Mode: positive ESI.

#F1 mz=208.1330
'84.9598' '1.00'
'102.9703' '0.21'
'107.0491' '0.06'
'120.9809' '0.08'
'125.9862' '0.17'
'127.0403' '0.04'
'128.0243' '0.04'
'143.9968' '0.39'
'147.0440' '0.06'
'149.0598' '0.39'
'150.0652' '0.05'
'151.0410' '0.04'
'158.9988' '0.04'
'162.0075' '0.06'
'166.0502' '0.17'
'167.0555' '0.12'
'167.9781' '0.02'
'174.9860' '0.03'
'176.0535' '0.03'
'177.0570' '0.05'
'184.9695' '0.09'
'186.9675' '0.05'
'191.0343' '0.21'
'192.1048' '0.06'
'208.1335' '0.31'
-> Tentative composition C12H18NO2+. Much of the strong signal is not assigned to this ion. RT 1.5 min.

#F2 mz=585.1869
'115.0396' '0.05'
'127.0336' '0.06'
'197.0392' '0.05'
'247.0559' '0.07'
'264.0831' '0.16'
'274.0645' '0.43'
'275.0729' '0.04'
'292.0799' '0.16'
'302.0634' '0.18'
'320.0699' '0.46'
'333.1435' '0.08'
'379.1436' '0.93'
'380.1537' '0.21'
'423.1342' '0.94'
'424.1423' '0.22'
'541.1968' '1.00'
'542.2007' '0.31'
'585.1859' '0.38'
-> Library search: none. Candidate ion formulas, none certain: C32H29N2O9+, score 0.11. Neutral losses: CO2 to 541.1968, C6H10O5 to 423.1342. RT 1.4 min.

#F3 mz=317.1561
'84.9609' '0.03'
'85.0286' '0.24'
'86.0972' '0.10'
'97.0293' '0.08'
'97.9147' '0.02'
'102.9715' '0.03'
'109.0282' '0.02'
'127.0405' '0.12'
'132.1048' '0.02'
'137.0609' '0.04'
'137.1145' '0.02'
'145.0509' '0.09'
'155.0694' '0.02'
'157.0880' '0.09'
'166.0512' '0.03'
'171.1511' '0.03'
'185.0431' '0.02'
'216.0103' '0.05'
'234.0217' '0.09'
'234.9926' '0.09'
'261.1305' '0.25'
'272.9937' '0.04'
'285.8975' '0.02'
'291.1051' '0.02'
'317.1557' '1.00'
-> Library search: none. Formula: undetermined. By mass alone: 97.0293 C5H5O2+, 86.0972 C5H12N+, 85.0286 C4H5O2+. Commonly read as 86.0972 (leucine or isoleucine immonium), though other structures fit. RT 1.6 min.

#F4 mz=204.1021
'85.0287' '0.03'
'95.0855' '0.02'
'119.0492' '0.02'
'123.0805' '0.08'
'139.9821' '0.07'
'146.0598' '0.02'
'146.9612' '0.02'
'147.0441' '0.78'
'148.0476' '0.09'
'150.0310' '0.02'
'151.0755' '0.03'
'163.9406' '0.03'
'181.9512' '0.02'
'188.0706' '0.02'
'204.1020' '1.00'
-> Tentative composition C12H14NO2+. RT 1.6 min.
Peaks: 123.0805 = C8H11O+; 147.0441 = C9H7O2+; 204.1020 = precursor

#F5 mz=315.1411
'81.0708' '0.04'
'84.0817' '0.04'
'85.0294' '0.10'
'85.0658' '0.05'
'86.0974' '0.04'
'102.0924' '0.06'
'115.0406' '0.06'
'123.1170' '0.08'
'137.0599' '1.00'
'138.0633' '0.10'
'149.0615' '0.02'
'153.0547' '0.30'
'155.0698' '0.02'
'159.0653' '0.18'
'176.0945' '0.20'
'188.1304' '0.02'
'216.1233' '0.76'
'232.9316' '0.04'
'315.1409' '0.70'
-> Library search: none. Formula: undetermined. By mass alone: 123.1170 C9H15+. RT 1.4 min.

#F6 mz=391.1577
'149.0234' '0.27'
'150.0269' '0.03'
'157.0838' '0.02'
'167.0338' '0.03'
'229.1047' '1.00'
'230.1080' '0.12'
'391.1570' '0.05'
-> Tentative composition C15H28NaO10+. RT 1.6 min.
Peaks: 149.0234 = C8H5O3+; 229.1047 = C9H18NaO5+; 391.1570 = precursor

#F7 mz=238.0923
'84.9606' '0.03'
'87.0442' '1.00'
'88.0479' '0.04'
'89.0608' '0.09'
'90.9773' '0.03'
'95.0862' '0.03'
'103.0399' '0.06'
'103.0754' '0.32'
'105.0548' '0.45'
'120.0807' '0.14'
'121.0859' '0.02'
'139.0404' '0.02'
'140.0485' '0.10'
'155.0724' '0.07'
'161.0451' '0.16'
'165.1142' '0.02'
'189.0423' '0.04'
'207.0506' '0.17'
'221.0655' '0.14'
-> C8H16NO7+; most likely C8H12O7 as [M+NH4]+. No structure assigned. RT 1.4 min.
Peaks: 87.0442 = C4H7O2+; 103.0399 = C4H7O3+; 103.0754 = C5H11O2+; 105.0548 = C4H9O3+; 161.0451 = C6H9O5+; 207.0506 = C7H11O7+; 221.0655 = C8H13O7+

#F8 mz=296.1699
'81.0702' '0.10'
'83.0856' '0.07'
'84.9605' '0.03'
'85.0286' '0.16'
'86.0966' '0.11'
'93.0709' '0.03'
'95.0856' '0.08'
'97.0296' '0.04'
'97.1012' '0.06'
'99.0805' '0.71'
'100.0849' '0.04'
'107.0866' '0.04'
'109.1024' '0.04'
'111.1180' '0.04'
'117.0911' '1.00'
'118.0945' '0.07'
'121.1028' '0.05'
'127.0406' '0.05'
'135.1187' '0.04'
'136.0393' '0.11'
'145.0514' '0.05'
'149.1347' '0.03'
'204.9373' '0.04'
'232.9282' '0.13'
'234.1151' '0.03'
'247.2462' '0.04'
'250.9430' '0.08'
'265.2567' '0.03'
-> C12H26NO7+; most likely C12H22O7 as [M+NH4]+. No structure assigned. RT 1.4 min.
Peaks: 81.0702 = C6H9+; 83.0856 = C6H11+; 85.0286 = C4H5O2+; 95.0856 = C7H11+; 97.1012 = C7H13+; 99.0805 = C6H11O+; 117.0911 = C6H13O2+

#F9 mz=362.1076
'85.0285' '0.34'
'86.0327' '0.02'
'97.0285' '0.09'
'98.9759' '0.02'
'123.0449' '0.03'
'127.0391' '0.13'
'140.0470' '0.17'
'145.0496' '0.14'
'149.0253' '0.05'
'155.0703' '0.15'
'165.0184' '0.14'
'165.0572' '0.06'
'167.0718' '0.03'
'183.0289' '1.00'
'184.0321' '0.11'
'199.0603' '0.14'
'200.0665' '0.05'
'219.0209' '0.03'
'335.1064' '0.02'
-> C14H20NO10+; most likely C14H16O10 as [M+NH4]+. No structure assigned. RT 1.3 min.
Peaks: 85.0285 = C4H5O2+; 97.0285 = C5H5O2+; 127.0391 = C6H7O3+; 140.0470 = C7H8O3+•; 145.0496 = C6H9O4+; 155.0703 = C8H11O3+; 165.0184 = C8H5O4+; 183.0289 = C8H7O5+; 199.0603 = C9H11O5+
Structure candidates for C14H16O10 [M+NH4]+, most likely first: O=C(O)c1cc(OC2OC(CO)C(O)C(O)C2O)cc(C(=O)O)c1 0.30; not listed 0.70

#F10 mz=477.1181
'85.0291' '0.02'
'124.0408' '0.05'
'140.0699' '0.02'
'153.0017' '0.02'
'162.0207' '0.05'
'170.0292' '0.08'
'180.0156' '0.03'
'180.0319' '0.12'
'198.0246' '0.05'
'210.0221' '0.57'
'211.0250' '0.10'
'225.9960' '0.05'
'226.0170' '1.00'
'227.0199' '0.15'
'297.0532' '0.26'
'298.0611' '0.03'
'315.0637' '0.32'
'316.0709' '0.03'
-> C18H25N2O11S+; most likely C18H24N2O11S as [M+H]+. No structure assigned. RT 1.6 min.
Peaks: 170.0292 = C3H8NO7+; 198.0246 = C4H8NO8+; 210.0221 = C9H8NO3S+; 226.0170 = C9H8NO4S+; 297.0532 = C12H13N2O5S+; 315.0637 = C12H15N2O6S+

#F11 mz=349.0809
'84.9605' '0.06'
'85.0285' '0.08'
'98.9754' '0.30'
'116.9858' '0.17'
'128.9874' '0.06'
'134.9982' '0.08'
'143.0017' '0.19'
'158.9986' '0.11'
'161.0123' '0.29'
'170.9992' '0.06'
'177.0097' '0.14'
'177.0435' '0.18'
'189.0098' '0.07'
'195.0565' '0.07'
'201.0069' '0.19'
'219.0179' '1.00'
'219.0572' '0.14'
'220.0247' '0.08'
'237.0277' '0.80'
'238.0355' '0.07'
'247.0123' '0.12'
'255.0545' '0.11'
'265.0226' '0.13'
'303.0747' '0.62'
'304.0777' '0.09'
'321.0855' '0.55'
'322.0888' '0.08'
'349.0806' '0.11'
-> Likely metal adduct ion. RT 1.6 min.

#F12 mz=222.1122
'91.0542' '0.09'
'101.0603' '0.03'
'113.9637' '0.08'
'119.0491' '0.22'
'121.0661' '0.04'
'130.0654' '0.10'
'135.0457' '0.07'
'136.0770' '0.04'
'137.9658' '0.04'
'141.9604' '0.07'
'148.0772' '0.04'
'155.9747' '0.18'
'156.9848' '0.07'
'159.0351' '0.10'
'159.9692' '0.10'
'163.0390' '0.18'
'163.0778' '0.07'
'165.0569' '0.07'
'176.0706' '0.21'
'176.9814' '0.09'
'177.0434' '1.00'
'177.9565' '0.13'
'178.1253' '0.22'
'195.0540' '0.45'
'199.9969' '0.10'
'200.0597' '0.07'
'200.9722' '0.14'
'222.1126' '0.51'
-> Tentative composition C12H16NO3+. RT 1.6 min.

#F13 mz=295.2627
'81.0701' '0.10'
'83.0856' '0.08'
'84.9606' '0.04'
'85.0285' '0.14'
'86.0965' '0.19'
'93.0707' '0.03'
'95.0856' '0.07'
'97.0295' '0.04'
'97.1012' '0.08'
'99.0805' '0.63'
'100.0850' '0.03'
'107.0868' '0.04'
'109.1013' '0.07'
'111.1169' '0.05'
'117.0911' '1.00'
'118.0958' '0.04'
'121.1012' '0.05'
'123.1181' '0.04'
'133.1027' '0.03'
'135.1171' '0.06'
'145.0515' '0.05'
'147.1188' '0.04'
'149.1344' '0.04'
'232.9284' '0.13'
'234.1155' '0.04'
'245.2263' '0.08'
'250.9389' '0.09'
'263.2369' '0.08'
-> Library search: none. Formula: undetermined. By mass alone: 135.1171 C10H15+, 117.0911 C6H13O2+, 111.1169 C8H15+, 109.1013 C8H13+, 99.0805 C6H11O+, 97.1012 C7H13+, 95.0856 C7H11+, 86.0965 C5H12N+, 85.0285 C4H5O2+, 83.0856 C6H11+, 81.0701 C6H9+. Commonly read as 86.0965 (leucine or isoleucine immonium), though other structures fit. RT 1.4 min.

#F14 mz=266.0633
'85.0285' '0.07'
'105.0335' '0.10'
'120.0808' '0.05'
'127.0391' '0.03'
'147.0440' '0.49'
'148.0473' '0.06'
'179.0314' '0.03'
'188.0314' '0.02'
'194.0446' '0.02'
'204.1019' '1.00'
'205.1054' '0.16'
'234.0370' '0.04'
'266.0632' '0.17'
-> Tentative composition C10H13NNaO6+. Another ion of the same compound would help confirm this. Much of the strong signal is not assigned to this ion. RT 1.5 min.

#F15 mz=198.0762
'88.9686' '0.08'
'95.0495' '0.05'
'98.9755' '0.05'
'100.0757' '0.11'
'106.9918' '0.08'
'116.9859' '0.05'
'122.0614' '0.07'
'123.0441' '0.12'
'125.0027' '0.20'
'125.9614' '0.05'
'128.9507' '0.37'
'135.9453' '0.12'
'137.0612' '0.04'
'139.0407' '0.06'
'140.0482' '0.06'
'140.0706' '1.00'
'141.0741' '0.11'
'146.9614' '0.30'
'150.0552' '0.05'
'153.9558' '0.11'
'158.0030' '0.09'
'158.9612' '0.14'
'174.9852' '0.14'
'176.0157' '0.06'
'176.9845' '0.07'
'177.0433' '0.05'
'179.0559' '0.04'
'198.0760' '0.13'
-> Tentative composition C9H12NO4+. This scan alone may not settle the call. Much of the strong signal is not assigned to this ion. RT 1.5 min.

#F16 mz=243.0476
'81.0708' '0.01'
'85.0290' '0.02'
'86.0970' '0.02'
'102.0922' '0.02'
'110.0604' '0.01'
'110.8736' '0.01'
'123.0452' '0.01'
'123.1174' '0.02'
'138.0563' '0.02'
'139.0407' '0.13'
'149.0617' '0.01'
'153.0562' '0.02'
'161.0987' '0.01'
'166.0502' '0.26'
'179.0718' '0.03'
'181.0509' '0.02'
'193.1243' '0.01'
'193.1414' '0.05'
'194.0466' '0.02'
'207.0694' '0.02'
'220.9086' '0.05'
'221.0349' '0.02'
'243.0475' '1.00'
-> Tentative composition C8H12NaO7+. Another ion of the same compound would help confirm this. RT 1.4 min.

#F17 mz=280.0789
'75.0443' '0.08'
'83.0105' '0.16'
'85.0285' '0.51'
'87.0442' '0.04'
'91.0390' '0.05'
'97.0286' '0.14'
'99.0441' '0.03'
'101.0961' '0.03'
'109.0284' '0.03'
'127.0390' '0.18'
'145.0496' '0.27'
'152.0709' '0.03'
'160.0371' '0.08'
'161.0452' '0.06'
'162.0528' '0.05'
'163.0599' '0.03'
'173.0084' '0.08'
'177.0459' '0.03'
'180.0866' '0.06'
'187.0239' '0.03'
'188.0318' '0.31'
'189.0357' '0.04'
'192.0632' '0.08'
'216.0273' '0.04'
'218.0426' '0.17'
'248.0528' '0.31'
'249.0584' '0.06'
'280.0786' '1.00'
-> Tentative composition C11H15NNaO6+. This scan alone may not settle the call. RT 1.6 min.
Peaks: 75.0443 = C3H7O2+; 83.0105 = C2H4NaO2+; 85.0285 = C4H5O2+; 87.0442 = C4H7O2+; 91.0390 = C3H7O3+; 97.0286 = C5H5O2+; 99.0441 = C5H7O2+; 101.0961 = C6H13O+; 109.0284 = C6H5O2+; 127.0390 = C6H7O3+; 145.0496 = C6H9O4+; 152.0709 = C8H10NO2+; 160.0371 = C7H7NNaO2+; 161.0452 = C6H9O5+; 162.0528 = C7H9NNaO2+; 163.0599 = C6H11O5+; 173.0084 = C6H5O6+; 187.0239 = C7H7O6+; 188.0318 = C8H7NNaO3+; 192.0632 = C8H11NNaO3+; 218.0426 = C9H9NNaO4+; 248.0528 = C10H11NNaO5+; 280.0786 = precursor

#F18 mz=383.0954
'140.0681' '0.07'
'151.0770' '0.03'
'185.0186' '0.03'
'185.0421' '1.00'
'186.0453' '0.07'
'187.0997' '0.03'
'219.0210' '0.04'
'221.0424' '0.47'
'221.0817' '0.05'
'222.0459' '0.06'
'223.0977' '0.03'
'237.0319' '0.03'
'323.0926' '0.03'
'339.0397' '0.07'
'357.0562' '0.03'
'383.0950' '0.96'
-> C15H20NaO10+; most likely C15H20O10 as [M+Na]+. No structure assigned. RT 1.4 min.
Peaks: 185.0421 = C6H10NaO5+; 221.0424 = C9H10NaO5+; 221.0817 = C12H13O4+; 383.0950 = precursor
Structure candidates for C15H20O10 [M+Na]+, most likely first: Benzoic acid + 1O, 2MeO, O-Hex, COc1cc(C(=O)OC2OC(CO)C(O)C(O)C2O)cc(OC)c1O 0.07; Glucosyringic acid, COc1cc(C(=O)O)cc(OC)c1OC1OC(CO)C(O)C(O)C1O 0.05; not listed 0.88

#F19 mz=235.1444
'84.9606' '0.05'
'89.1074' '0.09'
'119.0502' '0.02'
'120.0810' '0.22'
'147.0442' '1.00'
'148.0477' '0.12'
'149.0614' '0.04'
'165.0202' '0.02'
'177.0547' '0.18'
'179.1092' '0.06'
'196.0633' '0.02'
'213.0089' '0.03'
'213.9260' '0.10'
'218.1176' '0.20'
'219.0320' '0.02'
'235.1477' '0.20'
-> [M+H]+ of C13H18N2O2, probably Coumaroyl putrescin, NCCCCNC(=O)C=Cc1ccc(O)cc1. Class: Cinnamic acids and derivatives. RT 1.4 min.
Peaks: 89.1074 = C4H13N2+ from *NCCCCN; 120.0810 = C8H10N+; 147.0442 = C9H7O2+ coumaroyl acylium; 218.1176 = C13H16NO2+
Structure candidates for C13H18N2O2 [M+H]+, most likely first: Coumaroyl putrescin, NCCCCNC(=O)C=Cc1ccc(O)cc1 0.75; not listed 0.25

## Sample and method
Species: Zea mays with Bacillus subtilis
MS platform: Q-Exactive
Preparation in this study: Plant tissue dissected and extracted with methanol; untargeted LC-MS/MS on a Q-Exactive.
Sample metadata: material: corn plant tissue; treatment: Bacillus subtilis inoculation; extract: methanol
Data set: Corn-Bacillus Interaction V
